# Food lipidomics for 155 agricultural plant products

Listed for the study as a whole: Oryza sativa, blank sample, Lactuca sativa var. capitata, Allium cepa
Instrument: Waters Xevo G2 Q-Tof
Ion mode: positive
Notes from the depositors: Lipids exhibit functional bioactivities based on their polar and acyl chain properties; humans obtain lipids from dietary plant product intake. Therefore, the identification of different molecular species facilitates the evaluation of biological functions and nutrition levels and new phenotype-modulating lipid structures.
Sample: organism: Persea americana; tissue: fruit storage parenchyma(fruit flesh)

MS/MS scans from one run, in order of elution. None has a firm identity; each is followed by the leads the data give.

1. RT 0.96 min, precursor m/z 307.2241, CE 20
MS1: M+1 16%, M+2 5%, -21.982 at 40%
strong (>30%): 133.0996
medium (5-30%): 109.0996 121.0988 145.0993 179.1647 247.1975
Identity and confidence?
The ion is C19H31O3+. A better scan would help confirm this. Much of the strong signal is not assigned to this ion.

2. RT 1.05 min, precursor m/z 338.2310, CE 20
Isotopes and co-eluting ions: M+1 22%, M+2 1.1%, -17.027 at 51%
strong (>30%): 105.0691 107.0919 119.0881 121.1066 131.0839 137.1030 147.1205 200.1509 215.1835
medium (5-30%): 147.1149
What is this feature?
Tentative composition C19H32NO4+. Much of the strong signal is not assigned to this ion.

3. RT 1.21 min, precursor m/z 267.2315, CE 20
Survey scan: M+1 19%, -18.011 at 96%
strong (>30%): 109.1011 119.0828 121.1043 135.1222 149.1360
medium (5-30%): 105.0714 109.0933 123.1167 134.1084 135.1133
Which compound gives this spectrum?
Tentative composition C17H31O2+. Much of the strong signal is not assigned to this ion.

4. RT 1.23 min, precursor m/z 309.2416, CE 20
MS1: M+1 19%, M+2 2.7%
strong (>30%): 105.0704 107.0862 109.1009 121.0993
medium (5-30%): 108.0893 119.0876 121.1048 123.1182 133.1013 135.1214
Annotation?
Tentative composition C19H33O3+. A better scan would help confirm this. (p = 0.84).
Chance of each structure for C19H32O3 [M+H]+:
- CC12CCC3C(CCC4CC(O)CCC43C)C1CCC(O)O2 0.08
- CC12CCC(O)CC1CCC1C2CCC2(C)C(O)C(O)CC12 0.06
- none of these 0.86
Annotated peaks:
- m/z 133.1013 C10H13+
- m/z 109.1009 C8H13+
- m/z 107.0862 C8H11+
- m/z 105.0704 C8H9+

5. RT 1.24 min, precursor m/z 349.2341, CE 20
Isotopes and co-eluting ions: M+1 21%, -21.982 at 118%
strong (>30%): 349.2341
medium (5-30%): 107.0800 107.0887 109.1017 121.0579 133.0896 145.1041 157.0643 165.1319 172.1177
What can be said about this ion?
The ion is C19H34NaO4+. This ion alone may not settle the call.

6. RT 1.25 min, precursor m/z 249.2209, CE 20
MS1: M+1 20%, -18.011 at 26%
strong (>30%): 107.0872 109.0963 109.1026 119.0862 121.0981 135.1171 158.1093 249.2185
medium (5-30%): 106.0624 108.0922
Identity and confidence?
Low-mass fragments fit 119.0862 C9H11+. Formula: undetermined. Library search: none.

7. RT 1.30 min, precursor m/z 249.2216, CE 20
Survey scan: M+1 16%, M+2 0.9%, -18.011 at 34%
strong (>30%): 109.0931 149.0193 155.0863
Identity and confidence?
Tentative composition C17H29O+. This ion alone may not settle the call. Much of the strong signal is not assigned to this ion.

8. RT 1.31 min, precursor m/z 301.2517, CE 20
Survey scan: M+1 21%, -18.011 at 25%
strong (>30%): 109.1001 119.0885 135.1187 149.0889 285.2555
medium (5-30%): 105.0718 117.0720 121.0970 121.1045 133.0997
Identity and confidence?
Tentative composition C21H33O+. A better scan would help confirm this. Much of the strong signal is not assigned to this ion.
